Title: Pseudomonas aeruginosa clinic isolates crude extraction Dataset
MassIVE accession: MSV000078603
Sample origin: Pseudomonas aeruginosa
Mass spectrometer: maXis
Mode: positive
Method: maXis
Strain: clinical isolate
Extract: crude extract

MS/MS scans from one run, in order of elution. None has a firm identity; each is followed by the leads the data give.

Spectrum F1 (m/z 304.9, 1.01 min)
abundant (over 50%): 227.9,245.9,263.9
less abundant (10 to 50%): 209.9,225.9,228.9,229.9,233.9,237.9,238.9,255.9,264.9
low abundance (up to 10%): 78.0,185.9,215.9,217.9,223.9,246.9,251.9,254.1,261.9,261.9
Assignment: Likely inorganic or metal-containing ion.

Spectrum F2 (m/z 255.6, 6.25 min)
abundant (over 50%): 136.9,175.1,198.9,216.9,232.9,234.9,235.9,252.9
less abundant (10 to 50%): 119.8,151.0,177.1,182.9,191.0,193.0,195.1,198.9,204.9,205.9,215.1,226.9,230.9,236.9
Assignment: Likely inorganic or metal-containing ion.

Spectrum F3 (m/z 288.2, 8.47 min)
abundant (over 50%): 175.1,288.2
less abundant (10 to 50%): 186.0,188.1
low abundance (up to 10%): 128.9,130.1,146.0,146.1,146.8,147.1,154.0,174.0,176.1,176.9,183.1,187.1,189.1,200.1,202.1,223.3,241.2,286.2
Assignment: Best ion formula, uncertain: C18H27NP+.

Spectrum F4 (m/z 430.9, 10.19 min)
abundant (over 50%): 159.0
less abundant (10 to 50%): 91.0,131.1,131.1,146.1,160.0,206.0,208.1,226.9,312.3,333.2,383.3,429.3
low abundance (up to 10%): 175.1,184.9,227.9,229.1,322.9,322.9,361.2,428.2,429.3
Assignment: Likely inorganic or metal-containing ion. This scan alone may not settle the call.

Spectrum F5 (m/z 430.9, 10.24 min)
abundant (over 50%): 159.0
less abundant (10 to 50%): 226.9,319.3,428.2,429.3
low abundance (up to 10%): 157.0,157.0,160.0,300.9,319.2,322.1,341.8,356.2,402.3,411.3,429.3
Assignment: Likely inorganic or metal-containing ion. This scan alone may not settle the call.

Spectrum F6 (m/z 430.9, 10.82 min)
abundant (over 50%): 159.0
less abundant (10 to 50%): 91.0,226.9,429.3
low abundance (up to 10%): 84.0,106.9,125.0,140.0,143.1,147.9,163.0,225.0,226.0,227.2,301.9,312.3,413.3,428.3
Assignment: Likely inorganic or metal-containing ion.

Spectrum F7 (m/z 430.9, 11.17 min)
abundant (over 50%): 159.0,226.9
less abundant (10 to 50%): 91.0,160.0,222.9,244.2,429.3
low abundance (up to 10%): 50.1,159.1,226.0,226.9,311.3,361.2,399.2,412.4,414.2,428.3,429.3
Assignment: Likely inorganic or metal-containing ion. This scan alone may not settle the call.

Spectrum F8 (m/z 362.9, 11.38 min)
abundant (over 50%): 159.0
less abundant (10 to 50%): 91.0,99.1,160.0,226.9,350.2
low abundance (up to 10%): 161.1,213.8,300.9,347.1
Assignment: Likely inorganic or metal-containing ion.

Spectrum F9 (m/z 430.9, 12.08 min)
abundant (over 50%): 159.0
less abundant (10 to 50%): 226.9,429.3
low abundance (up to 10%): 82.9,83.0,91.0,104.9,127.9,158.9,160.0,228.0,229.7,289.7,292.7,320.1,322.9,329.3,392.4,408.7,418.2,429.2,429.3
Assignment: Likely inorganic or metal-containing ion.

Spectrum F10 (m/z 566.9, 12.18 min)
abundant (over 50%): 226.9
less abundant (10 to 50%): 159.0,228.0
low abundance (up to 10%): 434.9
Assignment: Likely inorganic or metal-containing ion.

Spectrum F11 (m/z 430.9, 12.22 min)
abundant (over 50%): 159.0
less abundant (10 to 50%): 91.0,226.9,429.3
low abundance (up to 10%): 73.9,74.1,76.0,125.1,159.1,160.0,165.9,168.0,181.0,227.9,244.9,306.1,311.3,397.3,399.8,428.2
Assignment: Likely inorganic or metal-containing ion.

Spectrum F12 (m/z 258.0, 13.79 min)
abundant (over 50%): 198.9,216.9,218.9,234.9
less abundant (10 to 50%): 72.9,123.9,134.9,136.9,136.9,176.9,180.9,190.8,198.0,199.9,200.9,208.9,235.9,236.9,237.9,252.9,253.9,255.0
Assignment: Likely inorganic or metal-containing ion.
